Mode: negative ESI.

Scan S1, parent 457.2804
59.0139  1.000 [C2H3O2-]
87.0087  0.478 [C3H3O3-]
292.8374  0.367
57.1305  0.360
55.5037  0.360
161.3945  0.344
Interpretation: Tentative composition C24H41O8-. The spectrum may be mixed. Observed at 14.1 min. Energy setting: 30.

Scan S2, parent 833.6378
759.6018  1.000 [C42H84N2O7P- loss of C3H6O2]
168.0430  0.455 [C4H11NO4P-]
760.6049  0.153
Interpretation: Probably SM 38:1;O3, C43H87N2O7P, as [M+CH3COO]-. Observed at 14.2 min. Energy setting: 30.

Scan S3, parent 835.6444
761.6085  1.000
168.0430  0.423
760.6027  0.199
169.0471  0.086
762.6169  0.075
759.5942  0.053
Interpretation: Tentatively the lipid SM 38:1;O3 (C43H87N2O7P, [M+CH3COO]-). The selected precursor is its M+2 isotope peak. Observed at 14.2 min. Energy setting: 30.

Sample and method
Species: Caenorhabditis elegans
Mass spectrometer: Thermo Orbitrap ID-X Tribrid
Run details: time: day 1 adult; medium: NGM plates with OP50, 51 mM NaCl; genotype: osm-8(dr170) ptr-23(dr180) double mutant; method: negative mode lipidomics, C18; material: whole worms (day 1 adults); sample source: C.Elegans tissue
Title: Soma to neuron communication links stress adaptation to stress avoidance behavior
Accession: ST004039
